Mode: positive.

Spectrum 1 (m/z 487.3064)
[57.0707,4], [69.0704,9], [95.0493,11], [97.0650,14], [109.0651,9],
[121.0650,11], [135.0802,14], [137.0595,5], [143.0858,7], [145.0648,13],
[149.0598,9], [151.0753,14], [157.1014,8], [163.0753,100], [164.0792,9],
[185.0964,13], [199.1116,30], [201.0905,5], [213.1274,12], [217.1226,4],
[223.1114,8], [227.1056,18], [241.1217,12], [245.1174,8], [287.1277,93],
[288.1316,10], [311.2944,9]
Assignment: Small ions: 157.1014 C12H13+, 143.0858 C11H11+, 135.0802 C9H11O+, 121.0650 C8H9O+, 109.0651 C7H9O+, 97.0650 C6H9O+, 95.0493 C6H7O+, 69.0704 C5H9+. No formula scored well. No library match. Observed at 6.7 min.

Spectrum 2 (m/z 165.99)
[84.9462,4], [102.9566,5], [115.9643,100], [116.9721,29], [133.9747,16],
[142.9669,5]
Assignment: Likely inorganic or metal-containing ion. Observed at 6.7 min.

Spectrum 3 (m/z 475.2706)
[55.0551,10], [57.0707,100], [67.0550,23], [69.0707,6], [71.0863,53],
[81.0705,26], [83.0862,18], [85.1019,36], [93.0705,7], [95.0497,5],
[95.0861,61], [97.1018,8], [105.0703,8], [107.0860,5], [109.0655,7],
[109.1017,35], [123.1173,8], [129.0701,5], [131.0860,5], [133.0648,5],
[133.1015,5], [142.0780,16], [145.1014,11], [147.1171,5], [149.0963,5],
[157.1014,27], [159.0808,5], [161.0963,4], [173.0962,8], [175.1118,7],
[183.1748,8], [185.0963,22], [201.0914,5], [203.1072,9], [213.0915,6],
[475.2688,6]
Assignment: Small ions: 157.1014 C12H13+, 131.0860 C10H11+, 123.1173 C9H15+, 109.1017 C8H13+, 109.0655 C7H9O+, 107.0860 C8H11+, 105.0703 C8H9+, 97.1018 C7H13+, 95.0861 C7H11+, 95.0497 C6H7O+, 93.0705 C7H9+, 81.0705 C6H9+. No formula scored well. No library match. Observed at 6.7 min.

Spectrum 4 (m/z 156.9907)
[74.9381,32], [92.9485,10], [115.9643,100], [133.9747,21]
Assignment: Likely inorganic or metal-containing ion. Observed at 6.7 min.

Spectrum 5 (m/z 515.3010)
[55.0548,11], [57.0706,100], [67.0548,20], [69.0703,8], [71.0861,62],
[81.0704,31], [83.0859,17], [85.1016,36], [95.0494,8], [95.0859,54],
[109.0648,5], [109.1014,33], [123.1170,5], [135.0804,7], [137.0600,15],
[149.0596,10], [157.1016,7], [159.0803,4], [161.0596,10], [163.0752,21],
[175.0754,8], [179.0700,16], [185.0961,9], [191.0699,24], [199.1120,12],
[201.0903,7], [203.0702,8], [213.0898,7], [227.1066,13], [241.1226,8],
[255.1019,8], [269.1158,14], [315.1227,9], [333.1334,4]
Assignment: Small ions: 157.1016 C12H13+, 137.0600 C8H9O2+, 135.0804 C9H11O+, 109.1014 C8H13+, 95.0859 C7H11+, 95.0494 C6H7O+, 85.1016 C6H13+, 83.0859 C6H11+, 81.0704 C6H9+, 71.0861 C5H11+, 69.0703 C5H9+, 67.0548 C5H7+, 55.0548 C4H7+. No formula scored well. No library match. Observed at 6.7 min.

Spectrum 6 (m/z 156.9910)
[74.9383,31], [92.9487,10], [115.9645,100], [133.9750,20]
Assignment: Likely inorganic or metal-containing ion. Observed at 6.6 min.

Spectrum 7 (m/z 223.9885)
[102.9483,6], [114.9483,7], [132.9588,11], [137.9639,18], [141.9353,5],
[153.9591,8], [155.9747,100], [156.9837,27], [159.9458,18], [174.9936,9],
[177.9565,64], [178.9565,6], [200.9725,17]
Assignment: Likely inorganic or metal-containing ion. Observed at 6.6 min.

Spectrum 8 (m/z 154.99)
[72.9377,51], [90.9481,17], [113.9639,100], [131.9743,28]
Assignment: Likely inorganic or metal-containing ion. Observed at 6.7 min.

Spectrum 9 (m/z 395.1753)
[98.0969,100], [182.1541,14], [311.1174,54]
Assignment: Small ions: 98.0969 C6H12N+. No formula scored well. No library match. Observed at 6.6 min.

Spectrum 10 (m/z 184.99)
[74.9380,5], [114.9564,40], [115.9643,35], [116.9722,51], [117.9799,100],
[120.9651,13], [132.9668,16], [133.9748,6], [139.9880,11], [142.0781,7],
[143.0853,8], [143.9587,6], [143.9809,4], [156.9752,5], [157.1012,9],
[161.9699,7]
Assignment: Likely inorganic or metal-containing ion. Observed at 6.7 min.

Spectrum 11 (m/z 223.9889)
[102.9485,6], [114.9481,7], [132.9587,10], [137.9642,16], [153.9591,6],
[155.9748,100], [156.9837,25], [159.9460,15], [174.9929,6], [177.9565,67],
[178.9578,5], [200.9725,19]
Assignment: Likely inorganic or metal-containing ion. Observed at 6.7 min.

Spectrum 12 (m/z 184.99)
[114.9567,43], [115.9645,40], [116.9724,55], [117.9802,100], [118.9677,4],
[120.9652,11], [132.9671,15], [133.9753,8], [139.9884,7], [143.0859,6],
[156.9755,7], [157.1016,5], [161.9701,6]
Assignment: Likely inorganic or metal-containing ion. Observed at 6.6 min.

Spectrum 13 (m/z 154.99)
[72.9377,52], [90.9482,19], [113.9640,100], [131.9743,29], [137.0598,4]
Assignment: Likely inorganic or metal-containing ion. Observed at 6.7 min.

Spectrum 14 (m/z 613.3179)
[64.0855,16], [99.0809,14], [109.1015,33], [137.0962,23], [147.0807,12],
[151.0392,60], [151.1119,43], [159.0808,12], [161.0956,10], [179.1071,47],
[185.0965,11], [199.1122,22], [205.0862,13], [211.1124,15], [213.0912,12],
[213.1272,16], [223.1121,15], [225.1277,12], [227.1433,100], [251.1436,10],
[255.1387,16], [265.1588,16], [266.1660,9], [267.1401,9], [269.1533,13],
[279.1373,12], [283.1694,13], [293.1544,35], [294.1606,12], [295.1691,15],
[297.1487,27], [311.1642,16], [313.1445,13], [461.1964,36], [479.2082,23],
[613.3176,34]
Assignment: Small ions: 151.1119 C10H15O+, 137.0962 C9H13O+, 109.1015 C8H13+, 99.0809 C6H11O+. No formula scored well. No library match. Observed at 6.6 min.

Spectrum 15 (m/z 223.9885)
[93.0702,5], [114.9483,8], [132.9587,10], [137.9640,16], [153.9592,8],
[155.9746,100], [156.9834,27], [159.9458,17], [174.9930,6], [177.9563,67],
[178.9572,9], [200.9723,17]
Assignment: Likely inorganic or metal-containing ion. Observed at 6.7 min.

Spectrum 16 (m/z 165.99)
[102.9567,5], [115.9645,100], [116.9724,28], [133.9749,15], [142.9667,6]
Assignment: Likely inorganic or metal-containing ion. Observed at 6.7 min.

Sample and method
Sample origin: Euphorbiaceae
MS platform: Q-Exactive Plus
Preparation in this study: Crude EtOAc extracts of plant material; Q-Exactive Plus, data-dependent MS2, positive ionisation mode.
Setting: New Caledonia
Material: plant crude extract
Extract: ethyl acetate
Method: Q-Exactive Plus, ddMS2, positive mode
Project: New Caledonian Euphorbiaceae part1
MassIVE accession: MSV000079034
